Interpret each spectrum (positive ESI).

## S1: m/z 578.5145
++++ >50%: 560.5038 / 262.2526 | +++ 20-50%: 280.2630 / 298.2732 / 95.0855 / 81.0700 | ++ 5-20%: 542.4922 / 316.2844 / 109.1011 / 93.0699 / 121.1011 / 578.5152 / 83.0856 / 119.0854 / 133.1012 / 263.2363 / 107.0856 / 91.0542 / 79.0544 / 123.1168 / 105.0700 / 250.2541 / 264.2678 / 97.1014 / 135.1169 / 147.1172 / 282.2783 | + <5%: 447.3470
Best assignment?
Likely formula C36H67NO4 ([M+H]+, ion C36H68NO4+). RT = 383 s.
Peak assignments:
79.0544: C6H7+
81.0700: C6H9+
83.0856: C6H11+
91.0542: C7H7+
93.0699: C7H9+
95.0855: C7H11+
97.1014: C7H13+
105.0700: C8H9+
107.0856: C8H11+
109.1011: C8H13+
119.0854: C9H11+
121.1011: C9H13+
123.1168: C9H15+
133.1012: C10H13+
135.1169: C10H15+
147.1172: C11H15+
250.2541: C17H32N+
262.2526: C18H32N+
263.2363: C18H31O+
264.2678: C18H34N+
280.2630: C18H34NO+
282.2783: C18H36NO+
298.2732: C18H36NO2+
316.2844: C18H38NO3+
542.4922: C36H64NO2+ (2 H2O lost)
560.5038: C36H66NO3+ (H2O lost)
578.5152: C36H68NO4+ precursor

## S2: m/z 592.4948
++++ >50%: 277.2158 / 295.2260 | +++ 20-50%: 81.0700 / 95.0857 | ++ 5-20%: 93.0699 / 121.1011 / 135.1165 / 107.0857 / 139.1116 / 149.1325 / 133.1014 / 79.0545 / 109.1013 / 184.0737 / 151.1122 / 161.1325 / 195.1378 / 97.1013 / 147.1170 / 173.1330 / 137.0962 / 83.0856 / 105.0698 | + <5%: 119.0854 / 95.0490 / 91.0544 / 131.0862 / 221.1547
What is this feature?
Likely formula C36H62O5 ([M+NH4]+, ion C36H66NO5+). RT = 383 s.
Peak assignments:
79.0545: C6H7+
81.0700: C6H9+
83.0856: C6H11+
91.0544: C7H7+
93.0699: C7H9+
95.0490: C6H7O+
95.0857: C7H11+
97.1013: C7H13+
105.0698: C8H9+
107.0857: C8H11+
109.1013: C8H13+
119.0854: C9H11+
121.1011: C9H13+
131.0862: C10H11+
133.1014: C10H13+
135.1165: C10H15+
137.0962: C9H13O+
139.1116: C9H15O+
147.1170: C11H15+
149.1325: C11H17+
151.1122: C10H15O+
161.1325: C12H17+
173.1330: C13H17+
184.0737: C9H12O4+•
195.1378: C12H19O2+
221.1547: C14H21O2+
277.2158: C18H29O2+
295.2260: C18H31O3+

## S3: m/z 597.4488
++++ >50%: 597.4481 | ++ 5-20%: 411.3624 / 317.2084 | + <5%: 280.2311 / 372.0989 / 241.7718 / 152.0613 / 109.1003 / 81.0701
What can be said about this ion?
Likely formula C36H62O5 ([M+Na]+, ion C36H62NaO5+). This ion alone may not settle the call. RT = 384 s.
Peak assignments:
81.0701: C6H9+
109.1003: C8H13+
317.2084: C18H30NaO3+
411.3624: C29H47O+ (C7H15NaO4 lost)
597.4481: C36H62NaO5+ precursor

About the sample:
Organism or sample type: Zea mays, Bacillus subtilis
Mass spectrometer: Q-Exactive
Study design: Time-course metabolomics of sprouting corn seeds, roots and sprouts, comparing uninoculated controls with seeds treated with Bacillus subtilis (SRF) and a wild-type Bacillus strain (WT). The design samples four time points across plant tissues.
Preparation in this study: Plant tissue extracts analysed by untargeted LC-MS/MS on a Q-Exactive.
Sample: material: seed; time: time point T3
Study: Corn Time Laps II
Keywords: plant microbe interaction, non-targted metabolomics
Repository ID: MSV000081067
